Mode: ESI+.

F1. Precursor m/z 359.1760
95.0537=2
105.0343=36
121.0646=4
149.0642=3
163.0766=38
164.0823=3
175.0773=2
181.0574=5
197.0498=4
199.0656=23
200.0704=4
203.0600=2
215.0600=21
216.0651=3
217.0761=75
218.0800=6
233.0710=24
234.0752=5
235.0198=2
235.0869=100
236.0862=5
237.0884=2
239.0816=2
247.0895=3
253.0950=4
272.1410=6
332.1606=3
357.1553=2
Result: Candidate ion formulas, none certain: C15H27N4O4S+, score 0.08. RT = 185 s

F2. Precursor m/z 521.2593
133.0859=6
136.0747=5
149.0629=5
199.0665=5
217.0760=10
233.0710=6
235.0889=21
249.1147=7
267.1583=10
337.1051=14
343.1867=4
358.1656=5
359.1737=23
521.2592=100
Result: Ion formula probably C22H42NaO12+. This ion alone may not settle the call. RT = 186 s

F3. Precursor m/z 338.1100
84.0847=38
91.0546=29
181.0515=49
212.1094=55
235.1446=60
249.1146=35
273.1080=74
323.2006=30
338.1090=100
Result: Ion formula probably C18H18NaO5+. What was isolated is the M+1 isotope of that ion. RT = 187 s

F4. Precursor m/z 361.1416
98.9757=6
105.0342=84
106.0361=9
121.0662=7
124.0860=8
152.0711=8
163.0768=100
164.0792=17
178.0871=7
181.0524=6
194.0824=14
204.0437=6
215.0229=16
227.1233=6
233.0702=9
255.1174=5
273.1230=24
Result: Likely formula C18H20N2O6 ([M+H]+, ion C18H21N2O6+). This scan alone may not settle the call. (p = 0.90). RT = 191 s.
Fragment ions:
- 194.0824 = C10H12NO3+
- 181.0524 = C9H9O4+
- 178.0871 = C10H12NO2+
- 163.0768 = C10H11O2+
- 152.0711 = C8H10NO2+
- 121.0662 = C8H9O+
- 105.0342 = C7H5O+
Candidates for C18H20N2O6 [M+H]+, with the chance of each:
- CC1=C(CCC(=O)O)C(=Cc2[nH]c(C=O)c(C)c2CCC(=O)O)NC1=O (in silico) (0.08)
- Cc1c(-c2[nH]c(C=O)c(CCC(=O)O)c2C)[nH]c(C=O)c1CCC(=O)O (in silico) (0.03)
- Cc1c(C=O)[nH]c(-c2[nH]c(C=O)c(C)c2CCC(=O)O)c1CCC(=O)O (in silico) (0.03)
- none of these (0.86)

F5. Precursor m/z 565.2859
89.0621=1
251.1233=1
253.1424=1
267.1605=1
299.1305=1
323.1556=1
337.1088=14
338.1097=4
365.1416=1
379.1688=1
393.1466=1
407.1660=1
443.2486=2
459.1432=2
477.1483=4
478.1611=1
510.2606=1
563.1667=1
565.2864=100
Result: The ion is C24H46NaO13+. This ion alone may not settle the call. RT = 191 s

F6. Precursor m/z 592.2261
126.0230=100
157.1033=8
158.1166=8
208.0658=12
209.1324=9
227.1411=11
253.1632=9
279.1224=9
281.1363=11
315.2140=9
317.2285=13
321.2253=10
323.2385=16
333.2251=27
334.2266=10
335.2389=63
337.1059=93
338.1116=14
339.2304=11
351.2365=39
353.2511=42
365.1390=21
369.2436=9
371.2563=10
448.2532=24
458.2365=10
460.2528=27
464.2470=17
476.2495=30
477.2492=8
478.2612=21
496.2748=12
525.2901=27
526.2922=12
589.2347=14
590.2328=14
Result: Ion formula probably C26H42NO10S2+. (p = 0.88). RT = 192 s.
Fragment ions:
- 496.2748 = C26H42NO6S+
- 477.2492 = C26H37O8+
- 464.2470 = C25H38NO5S+
- 369.2436 = C24H33O3+
- 365.1390 = C23H25S2+
- 335.2389 = C24H31O+
- 323.2385 = C23H31O+
- 253.1632 = C15H25OS+
- 209.1324 = C16H17+
- 208.0658 = C7H14NO4S+
- 157.1033 = C12H13+
- 126.0230 = C2H8NO3S+

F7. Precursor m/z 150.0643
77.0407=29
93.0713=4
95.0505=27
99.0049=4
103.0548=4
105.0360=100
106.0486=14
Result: Ion formula probably C9H9O2+. What was isolated is the M+1 isotope of that ion. RT = 197 s

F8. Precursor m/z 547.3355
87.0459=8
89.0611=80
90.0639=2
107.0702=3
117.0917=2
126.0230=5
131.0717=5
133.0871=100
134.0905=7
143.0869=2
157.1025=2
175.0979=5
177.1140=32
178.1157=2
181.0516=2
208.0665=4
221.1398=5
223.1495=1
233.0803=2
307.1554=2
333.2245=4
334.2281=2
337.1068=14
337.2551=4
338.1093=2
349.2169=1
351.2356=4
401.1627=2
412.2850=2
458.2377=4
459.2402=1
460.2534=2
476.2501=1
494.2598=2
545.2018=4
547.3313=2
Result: [M+H]+ of C24H50O13, probably dodecaethylene glycol, OCCOCCOCCOCCOCCOCCOCCOCCOCCOCCOCCOCCO. (p = 0.76). RT = 198 s.
Fragment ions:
- 547.3313 = C24H51O13+ precursor
- 221.1398 = C10H21O5+ (piece *CCOCCOCCOCCOCCO)
- 177.1140 = C8H17O4+ (piece *CCOCCOCCOCCO)
- 175.0979 = C8H15O4+
- 133.0871 = C6H13O3+ (piece *CCOCCOCCO)
- 131.0717 = C6H11O3+
- 89.0611 = C4H9O2+ (piece *CCOCCO)
- 87.0459 = C4H7O2+
Candidates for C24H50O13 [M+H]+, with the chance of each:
- dodecaethylene glycol, OCCOCCOCCOCCOCCOCCOCCOCCOCCOCCOCCOCCO (0.76)
- none of these (0.24)

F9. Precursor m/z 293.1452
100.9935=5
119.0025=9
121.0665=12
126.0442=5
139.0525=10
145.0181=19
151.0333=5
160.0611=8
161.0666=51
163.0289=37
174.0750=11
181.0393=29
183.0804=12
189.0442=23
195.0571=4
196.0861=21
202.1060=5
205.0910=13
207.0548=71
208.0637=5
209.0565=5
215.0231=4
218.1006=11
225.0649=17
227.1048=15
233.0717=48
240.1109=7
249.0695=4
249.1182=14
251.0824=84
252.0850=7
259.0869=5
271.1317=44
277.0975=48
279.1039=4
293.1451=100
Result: Probably not a sample metabolite as such: calcium adduct ion, CaC15H25O3+. (p = 0.55). RT = 198 s

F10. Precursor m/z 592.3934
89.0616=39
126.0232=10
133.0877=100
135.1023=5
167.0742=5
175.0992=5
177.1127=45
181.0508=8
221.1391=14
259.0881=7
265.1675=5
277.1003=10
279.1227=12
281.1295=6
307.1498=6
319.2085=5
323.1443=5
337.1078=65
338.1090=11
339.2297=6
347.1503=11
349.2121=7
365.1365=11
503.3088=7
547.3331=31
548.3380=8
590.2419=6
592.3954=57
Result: [M+NH4]+ of C26H54O13; a weak lead is OCCOCCOCCOCCOCCOCCCCOCCOCCOCCOCCOCCOCCO or something close to it. (p = 0.51). RT = 199 s.
Fragment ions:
- 592.3954 = C26H58NO13+ precursor
- 547.3331 = C24H51O13+
- 503.3088 = C22H47O12+
- 319.2085 = C23H27O+
- 279.1227 = C15H19O5+
- 265.1675 = C12H25O6+
- 221.1391 = C10H21O5+
- 181.0508 = C9H9O4+
- 177.1127 = C8H17O4+
- 175.0992 = C8H15O4+
- 135.1023 = C6H15O3+
- 133.0877 = C6H13O3+
- 89.0616 = C4H9O2+
Candidates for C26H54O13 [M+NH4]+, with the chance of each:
- CCOCCOCCOCCOCCOCCOCCOCCOCCOCCOCCOCCOCCO (0.30)
- OCCOCCOCCOCCOCCOCCCCOCCOCCOCCOCCOCCOCCO (0.13)
- none of these (0.57)

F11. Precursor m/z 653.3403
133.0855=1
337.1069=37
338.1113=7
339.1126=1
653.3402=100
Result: Ion formula probably C28H54NaO15+. This ion alone may not settle the call. (p = 0.72). RT = 201 s

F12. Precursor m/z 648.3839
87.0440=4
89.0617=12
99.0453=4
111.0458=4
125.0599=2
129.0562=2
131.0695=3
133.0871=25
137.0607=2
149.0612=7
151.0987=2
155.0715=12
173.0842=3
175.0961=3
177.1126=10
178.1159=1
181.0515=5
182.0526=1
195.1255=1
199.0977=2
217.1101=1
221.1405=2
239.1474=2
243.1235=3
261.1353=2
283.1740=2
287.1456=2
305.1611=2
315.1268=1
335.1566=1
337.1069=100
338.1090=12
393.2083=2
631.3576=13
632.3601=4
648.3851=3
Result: Likely formula C28H54O15 ([M+NH4]+, ion C28H58NO15+). (p = 0.74). RT = 201 s.
Fragment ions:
- 648.3851 = C28H58NO15+ precursor
- 631.3576 = C28H55O15+
- 337.1069 = C20H17O5+
- 181.0515 = C9H9O4+
- 177.1126 = C8H17O4+
- 155.0715 = C8H11O3+
- 149.0612 = C9H9O2+
- 133.0871 = C6H13O3+
- 111.0458 = C6H7O2+
- 89.0617 = C4H9O2+
Candidates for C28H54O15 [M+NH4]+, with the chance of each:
- O=C(O)CCCCC(=O)OCCOCCOCCOCCOCCOCCOCCOCCOCCOCCOCCO (0.04)
- OCCOCCOCCOCCOCCOCCOC1COC2C(OCCOCCOCCOCCOCCO)COC12 (in silico) (0.03)
- O=C(CCCCC(=O)OCCOCCOCCOCCOCCOCCO)OCCOCCOCCOCCOCCO (in silico) (0.03)
- none of these (0.90)

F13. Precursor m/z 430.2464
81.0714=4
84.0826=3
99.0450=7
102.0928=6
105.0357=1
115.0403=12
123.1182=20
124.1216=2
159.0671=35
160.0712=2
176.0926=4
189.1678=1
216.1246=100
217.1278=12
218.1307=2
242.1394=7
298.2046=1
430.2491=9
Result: [M+H]+ of C21H35NO8, probably COC(=O)CCC(=O)OCCN1C(C)(C)CC(OC(=O)CCC(=O)OC)CC1(C)C. Likely class: Carboxylic acids and derivatives. (p = 0.78). RT = 206 s.
Fragment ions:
- 430.2491 = C21H36NO8+ precursor
- 242.1394 = C12H20NO4+
- 216.1246 = C10H18NO4+
- 176.0926 = C7H14NO4+
- 159.0671 = C7H11O4+ (piece *CCOC(=O)CCC(=O)OC)
- 123.1182 = C9H15+
- 115.0403 = C5H7O3+ (piece *C(=O)CCC(=O)OC)
- 102.0928 = C5H12NO+
- 99.0450 = C5H7O2+
- 81.0714 = C6H9+
Candidates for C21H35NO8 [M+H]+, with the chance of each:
- COC(=O)CCC(=O)OCCN1C(C)(C)CC(OC(=O)CCC(=O)OC)CC1(C)C (0.78)
- none of these (0.22)

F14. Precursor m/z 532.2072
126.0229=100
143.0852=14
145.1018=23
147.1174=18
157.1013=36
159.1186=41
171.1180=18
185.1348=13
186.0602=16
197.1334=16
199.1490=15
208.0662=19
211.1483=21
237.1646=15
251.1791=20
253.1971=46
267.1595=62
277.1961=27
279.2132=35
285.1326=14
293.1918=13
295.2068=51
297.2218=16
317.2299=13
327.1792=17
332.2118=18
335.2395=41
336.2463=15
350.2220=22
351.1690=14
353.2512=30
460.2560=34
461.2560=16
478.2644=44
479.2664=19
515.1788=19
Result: Precursor loses NH3 to 515.1788. Low-mass fragments fit 159.1186 C12H15+. RT = 206 s

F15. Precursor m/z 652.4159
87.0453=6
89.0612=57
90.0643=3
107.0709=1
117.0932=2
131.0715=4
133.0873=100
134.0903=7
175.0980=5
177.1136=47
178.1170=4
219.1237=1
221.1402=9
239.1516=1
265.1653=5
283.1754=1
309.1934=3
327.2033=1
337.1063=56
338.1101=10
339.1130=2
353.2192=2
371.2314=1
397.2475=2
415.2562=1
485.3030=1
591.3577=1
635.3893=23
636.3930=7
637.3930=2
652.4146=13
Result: [M+NH4]+ of C28H58O15; best candidate, uncertain: HO-PEG14-OH, OCCOCCOCCOCCOCCOCCOCCOCCOCCOCCOCCOCCOCCOCCO. Likely class: Organooxygen compounds. (p = 0.60). RT = 207 s.
Fragment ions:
- 652.4146 = C28H62NO15+ precursor
- 635.3893 = C28H59O15+
- 265.1653 = C12H25O6+
- 221.1402 = C10H21O5+
- 177.1136 = C8H17O4+
- 175.0980 = C8H15O4+
- 133.0873 = C6H13O3+
- 131.0715 = C6H11O3+
- 89.0612 = C4H9O2+
- 87.0453 = C4H7O2+
Candidates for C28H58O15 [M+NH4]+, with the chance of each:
- HO-PEG14-OH, OCCOCCOCCOCCOCCOCCOCCOCCOCCOCCOCCOCCOCCOCCO (0.60)
- none of these (0.40)

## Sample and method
Organism or sample type: Homo sapiens
MS platform: maXis
Preparation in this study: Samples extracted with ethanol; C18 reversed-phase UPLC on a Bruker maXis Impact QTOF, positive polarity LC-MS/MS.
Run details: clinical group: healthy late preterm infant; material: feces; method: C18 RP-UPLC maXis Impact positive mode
